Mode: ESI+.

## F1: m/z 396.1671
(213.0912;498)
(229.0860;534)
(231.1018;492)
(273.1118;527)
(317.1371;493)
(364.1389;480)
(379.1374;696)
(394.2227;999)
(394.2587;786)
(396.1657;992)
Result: Ion formula C19H26NO8+; adduct and structure open. Confidence 0.99. RT 5.4 min.
Annotated peaks: 213.0912: C14H13O2+; 229.0860: C14H13O3+; 231.1018: C14H15O3+; 273.1118: C16H17O4+; 317.1371: C18H21O5+; 364.1389: C18H22NO7+; 379.1374: C19H23O8+; 396.1657: C19H26NO8+ precursor

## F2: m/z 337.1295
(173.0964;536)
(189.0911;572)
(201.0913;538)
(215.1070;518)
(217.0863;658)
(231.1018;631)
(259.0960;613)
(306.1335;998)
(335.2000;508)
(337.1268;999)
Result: Ion C17H21O7+, likely [M+H]+ of C17H20O7; structure open. Confidence 0.85. RT 5.4 min.
Annotated peaks: 173.0964: C12H13O+; 189.0911: C12H13O2+; 201.0913: C13H13O2+; 215.1070: C14H15O2+; 217.0863: C13H13O3+; 231.1018: C14H15O3+; 259.0960: C15H15O4+; 337.1268: C17H21O7+ precursor

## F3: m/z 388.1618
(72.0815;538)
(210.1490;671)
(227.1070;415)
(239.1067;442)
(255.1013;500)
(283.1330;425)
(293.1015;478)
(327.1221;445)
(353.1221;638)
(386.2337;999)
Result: Best ion formula, uncertain: C17H26NO9+. This ion alone may not settle the call. Confidence 0.88. RT 5.3 min.
Annotated peaks: 72.0815: C4H10N+; 210.1490: C12H20NO2+; 227.1070: C15H15O2+; 239.1067: C16H15O2+; 255.1013: C16H15O3+; 293.1015: C15H17O6+; 353.1221: C17H21O8+

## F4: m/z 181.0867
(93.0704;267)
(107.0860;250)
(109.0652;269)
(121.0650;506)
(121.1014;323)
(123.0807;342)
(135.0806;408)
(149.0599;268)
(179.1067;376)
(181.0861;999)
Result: Precursor loses CH4O to 149.0599, CH2O2 to 135.0806, C2H4O2 to 121.0650, C2H2O3 to 107.0860. Fragments with one fitting formula: 121.1014 C9H13+, 109.0652 C7H9O+, 107.0860 C8H11+, 93.0704 C7H9+. Formula: undetermined. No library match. RT 5.4 min.

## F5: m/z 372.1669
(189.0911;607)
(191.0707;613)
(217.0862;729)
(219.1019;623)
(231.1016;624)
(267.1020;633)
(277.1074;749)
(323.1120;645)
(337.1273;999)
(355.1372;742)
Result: [M+NH4]+ of C17H22O8; a weak lead is Fusarenon X, CC(=O)OC1C(O)C2OC3C=C(C)C(=O)C(O)C3(CO)C1(C)C21CO1 or something close to it. Confidence 0.57. RT 5.4 min.
Annotated peaks: 189.0911: C12H13O2+; 191.0707: C11H11O3+; 219.1019: C13H15O3+; 231.1016: C14H15O3+; 277.1074: C15H17O5+; 323.1120: C16H19O7+; 337.1273: C17H21O7+
Chance of each structure for C17H22O8 [M+NH4]+: Fusarenon X, CC(=O)OC1C(O)C2OC3C=C(C)C(=O)C(O)C3(CO)C1(C)C21CO1: 43%; something else: 57%

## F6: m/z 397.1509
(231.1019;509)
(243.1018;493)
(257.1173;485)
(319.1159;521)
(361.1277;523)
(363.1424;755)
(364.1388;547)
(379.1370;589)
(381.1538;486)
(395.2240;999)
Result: Ion C19H25O9+, likely [M+H]+ of C19H24O9; structure open. Confidence 0.93. RT 5.3 min.
Annotated peaks: 231.1019: C14H15O3+; 243.1018: C15H15O3+; 257.1173: C16H17O3+; 361.1277: C19H21O7+

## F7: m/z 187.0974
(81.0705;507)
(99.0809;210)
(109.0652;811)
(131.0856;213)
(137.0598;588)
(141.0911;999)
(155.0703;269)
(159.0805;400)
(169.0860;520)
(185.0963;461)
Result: Ion C9H15O4+, likely [M+H]+ of C9H14O4; structure open. Confidence 0.87. RT 5.3 min.
Annotated peaks: 81.0705: C6H9+; 99.0809: C6H11O+; 109.0652: C7H9O+; 137.0598: C8H9O2+; 141.0911: C8H13O2+; 155.0703: C8H11O3+; 169.0860: C9H13O3+

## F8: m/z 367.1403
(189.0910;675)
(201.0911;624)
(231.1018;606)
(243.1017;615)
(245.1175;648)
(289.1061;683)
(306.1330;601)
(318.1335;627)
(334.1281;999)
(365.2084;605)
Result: Ion C18H23O8+, likely [M+H]+ of C18H22O8; structure open. Confidence 0.96. RT 5.3 min.
Annotated peaks: 189.0910: C12H13O2+; 201.0911: C13H13O2+; 231.1018: C14H15O3+; 243.1017: C15H15O3+; 245.1175: C15H17O3+; 289.1061: C16H17O5+

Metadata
Listed for the study as a whole: Synechococcus, environmental samples
Instrument: Q Exactive HF-X
Study design: Interlaboratory comparison of LC-MS analysis of marine dissolved organic matter and algal extracts. Runs are replicate injections of DOM samples and blanks from one lab in positive mode.
Preparation in this study: Solid-phase extracted (PPL) marine DOM samples; LC-MS/MS on Q Exactive HF-X, positive ionisation, MS2 acquisition.
Run details: method: positive mode, MS2, Q Exactive HF-X
Study: DOM Interlab-LCMS 2021 - lab 18
Keywords: DOM, Interlab LCMS
